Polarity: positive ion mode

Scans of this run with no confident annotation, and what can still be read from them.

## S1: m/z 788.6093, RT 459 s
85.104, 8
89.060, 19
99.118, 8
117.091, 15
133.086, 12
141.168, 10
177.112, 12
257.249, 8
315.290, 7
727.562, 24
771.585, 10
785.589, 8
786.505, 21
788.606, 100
Best ion formula, uncertain: C40H86NO13+.

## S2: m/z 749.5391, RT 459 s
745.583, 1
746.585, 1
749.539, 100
Best ion formula, uncertain: C38H78NaO12+. This ion alone may not settle the call.

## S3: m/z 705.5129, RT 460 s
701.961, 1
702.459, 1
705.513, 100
Best ion formula, uncertain: C36H74NaO11+. This ion alone may not settle the call.

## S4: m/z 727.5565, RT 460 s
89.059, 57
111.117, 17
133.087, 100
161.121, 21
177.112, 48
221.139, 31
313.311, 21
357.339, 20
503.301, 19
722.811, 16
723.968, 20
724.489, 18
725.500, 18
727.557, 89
C38H79O12+; most likely C38H78O12 as [M+H]+. No structure assigned. Likely class: Organooxygen compounds.
Chance of each structure for C38H78O12 [M+H]+: CCCCCCCCCCCCCCCCOCCOCCOCCOCCOCCOCCOCCOCCOCCOCCOCCO (38%); other (62%)
Peaks: 89.059 C4H9O2+; 111.117 C8H15+; 221.139 C10H21O5+; 313.311 C20H41O2+; 727.557 C38H79O12+ precursor

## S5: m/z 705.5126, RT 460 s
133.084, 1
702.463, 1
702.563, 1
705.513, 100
Best ion formula, uncertain: C36H74NaO11+. This ion alone may not settle the call.

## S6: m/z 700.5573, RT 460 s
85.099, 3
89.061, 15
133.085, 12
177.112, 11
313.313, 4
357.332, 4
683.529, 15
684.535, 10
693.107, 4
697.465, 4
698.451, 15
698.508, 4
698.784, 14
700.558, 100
Best ion formula, uncertain: C36H78NO11+.

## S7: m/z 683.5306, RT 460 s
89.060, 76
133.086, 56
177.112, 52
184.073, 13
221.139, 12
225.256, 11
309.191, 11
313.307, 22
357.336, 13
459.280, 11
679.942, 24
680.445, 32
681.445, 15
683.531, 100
C36H75O11+; most likely C36H74O11 as [M+H]+. No structure assigned. Likely class: Organooxygen compounds.
Chance of each structure for C36H74O11 [M+H]+: CCCCCCCCCCCCCCCCOCCOCCOCCOCCOCCOCCOCCOCCOCCOCCO (49%); other (51%)
Peaks: 89.060 C4H9O2+; 184.073 C9H12O4+•; 221.139 C10H21O5+; 309.191 C14H29O7+; 357.336 C22H45O3+; 459.280 C20H43O11+; 683.531 C36H75O11+ precursor

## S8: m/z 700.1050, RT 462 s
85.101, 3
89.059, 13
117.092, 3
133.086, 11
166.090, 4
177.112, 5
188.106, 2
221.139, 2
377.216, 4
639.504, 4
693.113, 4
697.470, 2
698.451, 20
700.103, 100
Small ions: 89.059 C4H9O2+, 85.101 C6H13+.

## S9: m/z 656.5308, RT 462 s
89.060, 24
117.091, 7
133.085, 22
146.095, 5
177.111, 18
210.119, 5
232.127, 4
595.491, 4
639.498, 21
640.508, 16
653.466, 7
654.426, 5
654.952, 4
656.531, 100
[M+NH4]+ of C34H70O10; a weak lead is CCCCCCCCCCCCCCCCOCCOCCOCCOCCOCCOCCOCCOCCOCCO or something close to it.

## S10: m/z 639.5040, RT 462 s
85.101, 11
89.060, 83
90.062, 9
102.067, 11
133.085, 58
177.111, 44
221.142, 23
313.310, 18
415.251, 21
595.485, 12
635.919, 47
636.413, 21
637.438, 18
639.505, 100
Best ion formula, uncertain: C34H71O10+. This scan alone may not settle the call.

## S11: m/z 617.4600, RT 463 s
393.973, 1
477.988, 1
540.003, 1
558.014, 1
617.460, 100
Composition C32H66NaO9+; not identified further. This ion alone may not settle the call.

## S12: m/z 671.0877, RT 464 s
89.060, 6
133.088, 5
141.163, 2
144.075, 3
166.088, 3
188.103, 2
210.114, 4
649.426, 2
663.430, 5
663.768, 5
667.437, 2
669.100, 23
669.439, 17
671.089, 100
Small ions: 89.060 C4H9O2+.

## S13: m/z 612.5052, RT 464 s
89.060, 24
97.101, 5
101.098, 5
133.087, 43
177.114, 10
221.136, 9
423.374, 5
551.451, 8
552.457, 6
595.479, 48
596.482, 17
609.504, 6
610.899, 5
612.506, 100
Best ion formula, uncertain: C32H70NO9+. This scan alone may not settle the call.

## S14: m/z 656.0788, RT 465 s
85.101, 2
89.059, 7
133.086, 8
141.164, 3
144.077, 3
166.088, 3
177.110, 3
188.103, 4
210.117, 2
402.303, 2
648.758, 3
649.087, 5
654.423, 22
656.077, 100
Small ions: 144.077 C5H10N3O2+, 141.164 C10H21+, 85.101 C6H13+.

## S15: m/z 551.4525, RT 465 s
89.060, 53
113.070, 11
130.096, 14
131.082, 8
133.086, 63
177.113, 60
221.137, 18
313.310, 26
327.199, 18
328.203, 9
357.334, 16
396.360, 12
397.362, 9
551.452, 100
C30H63O8+; most likely C30H62O8 as [M+H]+. No structure assigned. This scan alone may not settle the call.
Chance of each structure for C30H62O8 [M+H]+: CCCCCCCCCCCCCCCCOCCOCCOCCOCCOCCOCCOCCO (28%); other (72%)
Peaks: 313.310 C20H41O2+; 551.452 C30H63O8+ precursor

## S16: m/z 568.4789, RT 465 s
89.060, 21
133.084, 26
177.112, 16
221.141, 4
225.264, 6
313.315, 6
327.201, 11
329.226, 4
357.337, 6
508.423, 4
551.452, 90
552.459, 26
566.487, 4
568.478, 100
Best ion formula, uncertain: C30H66NO8+. This ion alone may not settle the call.
Peaks: 551.452 C30H63O8+ (NH3 lost); 568.478 C30H66NO8+ precursor

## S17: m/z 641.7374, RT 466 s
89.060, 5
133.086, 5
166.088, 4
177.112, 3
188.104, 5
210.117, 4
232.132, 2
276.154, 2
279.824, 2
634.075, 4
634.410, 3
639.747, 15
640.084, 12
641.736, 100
Small ions: 89.060 C4H9O2+.

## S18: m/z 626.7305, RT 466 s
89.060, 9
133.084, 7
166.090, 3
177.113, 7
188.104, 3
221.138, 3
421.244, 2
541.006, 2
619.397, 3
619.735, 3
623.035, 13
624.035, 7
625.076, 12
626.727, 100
Small ions: 89.060 C4H9O2+.

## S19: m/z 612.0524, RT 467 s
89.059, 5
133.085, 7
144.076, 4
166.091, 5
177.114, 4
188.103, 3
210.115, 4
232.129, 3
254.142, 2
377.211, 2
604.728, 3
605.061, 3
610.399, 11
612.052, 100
Small ions: 144.076 C5H10N3O2+, 89.059 C4H9O2+.

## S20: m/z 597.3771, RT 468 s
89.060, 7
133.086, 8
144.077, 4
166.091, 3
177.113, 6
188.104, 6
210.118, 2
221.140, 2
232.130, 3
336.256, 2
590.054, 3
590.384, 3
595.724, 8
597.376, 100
Small ions: 144.077 C5H10N3O2+, 89.060 C4H9O2+.

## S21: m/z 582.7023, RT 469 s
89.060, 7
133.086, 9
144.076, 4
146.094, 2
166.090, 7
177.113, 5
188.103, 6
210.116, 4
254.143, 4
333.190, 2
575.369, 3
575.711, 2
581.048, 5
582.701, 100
Small ions: 89.060 C4H9O2+.

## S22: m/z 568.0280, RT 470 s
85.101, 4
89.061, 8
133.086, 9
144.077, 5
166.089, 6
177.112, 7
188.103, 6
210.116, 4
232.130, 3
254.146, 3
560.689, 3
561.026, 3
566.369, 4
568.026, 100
Small ions: 144.077 C5H10N3O2+, 85.101 C6H13+.

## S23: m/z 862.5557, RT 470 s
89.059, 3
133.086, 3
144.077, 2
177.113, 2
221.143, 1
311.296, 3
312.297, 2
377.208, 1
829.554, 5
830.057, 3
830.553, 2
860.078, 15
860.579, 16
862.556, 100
Small ions: 144.077 C5H10N3O2+, 89.059 C4H9O2+.

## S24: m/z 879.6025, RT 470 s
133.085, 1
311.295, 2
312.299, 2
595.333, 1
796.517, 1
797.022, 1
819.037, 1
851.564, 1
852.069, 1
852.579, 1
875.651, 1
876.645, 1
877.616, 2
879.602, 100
Best ion formula, uncertain: C44H88NaO15+. This ion alone may not settle the call.

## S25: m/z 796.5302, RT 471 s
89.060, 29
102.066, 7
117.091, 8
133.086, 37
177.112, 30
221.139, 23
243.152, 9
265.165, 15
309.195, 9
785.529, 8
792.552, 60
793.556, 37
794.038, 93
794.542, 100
Small ions: 117.091 C6H13O2+, 102.066 C3H8N3O+, 89.060 C4H9O2+.

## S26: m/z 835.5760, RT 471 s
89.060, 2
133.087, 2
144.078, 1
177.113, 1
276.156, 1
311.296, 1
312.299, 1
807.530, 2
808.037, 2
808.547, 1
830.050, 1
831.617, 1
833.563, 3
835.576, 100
Best ion formula, uncertain: C42H84NaO14+. This ion alone may not settle the call.

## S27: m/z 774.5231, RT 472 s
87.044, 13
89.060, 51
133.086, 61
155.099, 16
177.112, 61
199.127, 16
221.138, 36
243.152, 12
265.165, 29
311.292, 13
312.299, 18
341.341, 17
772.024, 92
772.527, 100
Small ions: 89.060 C4H9O2+, 87.044 C4H7O2+.

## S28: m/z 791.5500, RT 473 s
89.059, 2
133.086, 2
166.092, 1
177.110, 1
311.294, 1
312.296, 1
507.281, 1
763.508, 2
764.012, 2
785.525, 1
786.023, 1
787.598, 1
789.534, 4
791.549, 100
Best ion formula, uncertain: C40H80NaO13+. This ion alone may not settle the call.

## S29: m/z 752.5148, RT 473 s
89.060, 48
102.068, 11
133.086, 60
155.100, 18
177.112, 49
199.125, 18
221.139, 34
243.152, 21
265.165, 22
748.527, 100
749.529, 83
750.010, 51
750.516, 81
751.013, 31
Small ions: 89.060 C4H9O2+.
